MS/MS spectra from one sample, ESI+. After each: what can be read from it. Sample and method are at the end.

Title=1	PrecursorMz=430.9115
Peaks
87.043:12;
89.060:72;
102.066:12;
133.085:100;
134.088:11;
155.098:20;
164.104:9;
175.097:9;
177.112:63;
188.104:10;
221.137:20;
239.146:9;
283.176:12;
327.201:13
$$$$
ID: Small ions: 89.060 C4H9O2+, 87.043 C4H7O2+. Often a marker: 89.060 (polyethylene glycol unit); isomers are possible. No confident formula. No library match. Retention time: 220 s.

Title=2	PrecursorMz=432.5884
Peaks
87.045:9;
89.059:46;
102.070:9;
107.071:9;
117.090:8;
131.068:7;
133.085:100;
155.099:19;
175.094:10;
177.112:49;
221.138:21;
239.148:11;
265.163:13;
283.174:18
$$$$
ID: Small ions: 89.059 C4H9O2+, 87.045 C4H7O2+. Often a marker: 89.059 (polyethylene glycol unit); isomers are possible. No confident formula. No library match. Retention time: 221 s.

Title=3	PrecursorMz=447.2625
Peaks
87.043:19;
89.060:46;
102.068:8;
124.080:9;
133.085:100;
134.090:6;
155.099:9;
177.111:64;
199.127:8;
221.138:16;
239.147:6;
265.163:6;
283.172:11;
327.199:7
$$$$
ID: Small ions: 89.060 C4H9O2+, 87.043 C4H7O2+. Often a marker: 89.060 (polyethylene glycol unit); isomers are possible. No confident formula. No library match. Retention time: 223 s.

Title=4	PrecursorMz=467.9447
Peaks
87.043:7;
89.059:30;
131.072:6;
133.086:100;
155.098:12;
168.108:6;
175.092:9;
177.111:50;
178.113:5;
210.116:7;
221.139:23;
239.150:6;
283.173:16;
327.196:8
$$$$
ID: Small ions: 89.059 C4H9O2+, 87.043 C4H7O2+. Often a marker: 89.059 (polyethylene glycol unit); isomers are possible. No confident formula. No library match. Retention time: 225 s.

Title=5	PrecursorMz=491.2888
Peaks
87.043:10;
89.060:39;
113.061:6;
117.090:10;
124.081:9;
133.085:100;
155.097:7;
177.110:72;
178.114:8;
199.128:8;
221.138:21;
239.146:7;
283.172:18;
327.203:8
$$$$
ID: Small ions: 89.060 C4H9O2+, 87.043 C4H7O2+. Often a marker: 89.060 (polyethylene glycol unit); isomers are possible. No confident formula. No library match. Retention time: 228 s.

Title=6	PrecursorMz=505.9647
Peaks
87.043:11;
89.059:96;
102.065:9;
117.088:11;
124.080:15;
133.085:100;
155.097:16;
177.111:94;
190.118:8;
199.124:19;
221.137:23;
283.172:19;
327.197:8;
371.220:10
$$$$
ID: Small ions: 89.059 C4H9O2+, 87.043 C4H7O2+. Often a marker: 89.059 (polyethylene glycol unit); isomers are possible. No confident formula. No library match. Retention time: 229 s.

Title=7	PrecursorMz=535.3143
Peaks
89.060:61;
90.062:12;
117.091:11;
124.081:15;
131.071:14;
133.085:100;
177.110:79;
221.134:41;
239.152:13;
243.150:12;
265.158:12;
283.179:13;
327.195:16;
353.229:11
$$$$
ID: Small ions: 89.060 C4H9O2+. Often a marker: 89.060 (polyethylene glycol unit); isomers are possible. No confident formula. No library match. Retention time: 233 s.

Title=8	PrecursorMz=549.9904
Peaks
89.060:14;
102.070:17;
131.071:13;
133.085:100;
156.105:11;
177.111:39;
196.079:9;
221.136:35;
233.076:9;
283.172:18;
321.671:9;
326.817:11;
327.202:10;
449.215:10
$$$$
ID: Small ions: 89.060 C4H9O2+. No confident formula. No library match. Retention time: 234 s.

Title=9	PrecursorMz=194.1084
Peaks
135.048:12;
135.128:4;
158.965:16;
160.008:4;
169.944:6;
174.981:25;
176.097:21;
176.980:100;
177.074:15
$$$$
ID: Likely inorganic or metal-containing ion. A better scan would help confirm this. Estimated probability 0.66. Retention time: 249 s.

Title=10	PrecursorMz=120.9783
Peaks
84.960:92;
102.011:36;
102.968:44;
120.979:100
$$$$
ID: Likely inorganic or metal-containing ion. A better scan would help confirm this. Estimated probability 0.78. Retention time: 252 s.

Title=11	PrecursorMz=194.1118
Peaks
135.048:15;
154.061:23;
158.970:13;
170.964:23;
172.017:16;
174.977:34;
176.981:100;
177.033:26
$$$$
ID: Likely inorganic or metal-containing ion. A better scan would help confirm this. Estimated probability 0.74. Retention time: 253 s.

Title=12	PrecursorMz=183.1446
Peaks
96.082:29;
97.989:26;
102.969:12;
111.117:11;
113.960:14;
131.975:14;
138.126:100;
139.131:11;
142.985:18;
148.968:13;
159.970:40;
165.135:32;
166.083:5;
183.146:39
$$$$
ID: Neutral losses: H2O to 165.135. No confident formula. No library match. Retention time: 256 s.

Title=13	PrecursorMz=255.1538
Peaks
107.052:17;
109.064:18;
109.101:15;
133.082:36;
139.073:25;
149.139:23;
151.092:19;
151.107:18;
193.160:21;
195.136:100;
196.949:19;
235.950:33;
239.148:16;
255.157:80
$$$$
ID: Tentative composition C12H24NaO4+. A better scan would help confirm this. Retention time: 269 s.

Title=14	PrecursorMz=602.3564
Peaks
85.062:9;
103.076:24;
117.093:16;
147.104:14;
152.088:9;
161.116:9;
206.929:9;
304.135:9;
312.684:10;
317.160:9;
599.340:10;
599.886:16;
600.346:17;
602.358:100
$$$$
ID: No confident formula. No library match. Retention time: 273 s.

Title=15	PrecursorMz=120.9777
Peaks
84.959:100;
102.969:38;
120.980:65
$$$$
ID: Likely inorganic or metal-containing ion. A better scan would help confirm this. Estimated probability 0.72. Retention time: 274 s.

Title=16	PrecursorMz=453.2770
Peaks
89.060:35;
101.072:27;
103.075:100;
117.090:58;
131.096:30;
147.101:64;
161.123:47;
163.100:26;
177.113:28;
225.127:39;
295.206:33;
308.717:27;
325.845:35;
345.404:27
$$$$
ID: Small ions: 101.072 C4H9N2O+, 89.060 C4H9O2+. Often a marker: 89.060 (polyethylene glycol unit); isomers are possible. No confident formula. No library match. Retention time: 277 s.

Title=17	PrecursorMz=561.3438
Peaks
101.060:16 "C5H9O2+";
103.074:100 "C5H11O2+";
104.077:15;
107.069:13 "C4H11O3+";
117.090:53 "C6H13O2+";
133.083:35;
147.098:48;
161.115:15;
177.113:36 "C8H17O4+";
191.129:23 "C9H19O4+";
205.143:14 "C10H21O4+";
283.174:12 "C12H27O7+";
311.205:11 "C14H31O7+";
559.808:12
$$$$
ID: C25H53O13+; most likely C25H52O13 as [M+H]+. No structure assigned. A better scan would help confirm this. Estimated probability 0.83. Retention time: 292 s.
Candidates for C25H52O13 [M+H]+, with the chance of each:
  35% COCCOCCOCCOCCOCCOCCOCCOCCOCCOCCOCCOCCO
  65% other

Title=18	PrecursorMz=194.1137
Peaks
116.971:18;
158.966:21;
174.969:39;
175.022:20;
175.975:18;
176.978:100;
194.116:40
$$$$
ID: Likely inorganic or metal-containing ion. A better scan would help confirm this. Estimated probability 0.77. Retention time: 301 s.

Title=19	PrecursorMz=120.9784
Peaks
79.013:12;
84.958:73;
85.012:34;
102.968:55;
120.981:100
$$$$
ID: Likely inorganic or metal-containing ion. A better scan would help confirm this. Estimated probability 0.77. Retention time: 310 s.

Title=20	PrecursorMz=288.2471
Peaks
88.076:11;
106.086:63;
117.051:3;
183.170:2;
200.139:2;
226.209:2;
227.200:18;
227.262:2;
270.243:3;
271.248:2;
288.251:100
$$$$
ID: Small ions: 88.076 C4H10NO+. No confident formula. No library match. Retention time: 314 s.

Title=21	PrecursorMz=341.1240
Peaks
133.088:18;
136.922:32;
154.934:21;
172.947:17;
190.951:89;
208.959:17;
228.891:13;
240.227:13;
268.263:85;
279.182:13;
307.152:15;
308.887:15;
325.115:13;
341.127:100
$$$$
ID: No confident formula. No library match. Retention time: 326 s.

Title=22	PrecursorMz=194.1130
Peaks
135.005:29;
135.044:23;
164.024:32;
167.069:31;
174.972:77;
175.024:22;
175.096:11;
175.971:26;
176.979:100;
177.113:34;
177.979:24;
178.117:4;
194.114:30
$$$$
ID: Likely inorganic or metal-containing ion. A better scan would help confirm this. Estimated probability 0.78. Retention time: 344 s.

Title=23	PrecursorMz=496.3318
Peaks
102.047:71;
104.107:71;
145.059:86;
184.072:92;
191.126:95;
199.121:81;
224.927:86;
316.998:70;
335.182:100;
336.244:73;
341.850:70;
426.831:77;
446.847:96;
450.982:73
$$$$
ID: Small ions: 145.059 C5H9N2O3+, 104.107 C5H14NO+. Often a marker: 104.107 (choline); isomers are possible. No confident formula. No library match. Retention time: 355 s.

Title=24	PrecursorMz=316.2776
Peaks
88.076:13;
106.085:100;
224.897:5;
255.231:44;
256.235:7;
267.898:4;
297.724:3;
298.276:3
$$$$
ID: Small ions: 106.085 C4H12NO2+, 88.076 C4H10NO+. No confident formula. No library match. Retention time: 357 s.

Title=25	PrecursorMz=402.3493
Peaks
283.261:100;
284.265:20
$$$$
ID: Candidate ion formulas, none certain: C25H44N3O+ 0.14. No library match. Retention time: 363 s.

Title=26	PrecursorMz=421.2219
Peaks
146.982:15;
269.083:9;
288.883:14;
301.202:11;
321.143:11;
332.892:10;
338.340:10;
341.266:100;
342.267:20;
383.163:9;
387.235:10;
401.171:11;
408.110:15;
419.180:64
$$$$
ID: Neutral losses: SO3 to 341.266. No confident formula. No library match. Retention time: 368 s.

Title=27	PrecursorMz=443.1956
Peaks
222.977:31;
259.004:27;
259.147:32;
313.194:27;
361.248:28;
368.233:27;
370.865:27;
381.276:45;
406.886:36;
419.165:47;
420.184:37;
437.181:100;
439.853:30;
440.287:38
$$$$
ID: No confident formula. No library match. Retention time: 369 s.

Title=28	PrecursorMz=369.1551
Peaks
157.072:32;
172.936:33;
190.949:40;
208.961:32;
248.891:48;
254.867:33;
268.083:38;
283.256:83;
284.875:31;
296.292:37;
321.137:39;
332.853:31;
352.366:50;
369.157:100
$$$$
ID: No confident formula. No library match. Retention time: 376 s.

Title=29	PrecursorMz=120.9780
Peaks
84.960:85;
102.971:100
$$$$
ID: Likely inorganic or metal-containing ion. A better scan would help confirm this. Estimated probability 0.72. Retention time: 381 s.

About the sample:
Species: Homo sapiens
MS platform: maXis
Sample: extract: ethanol-water 1:1; method: C18 reverse phase, ESI positive, maXis; material: facial skin swab; clinical group: healthy
Title: Shiseido skin samples
Keywords: skin, beauty products
Accession: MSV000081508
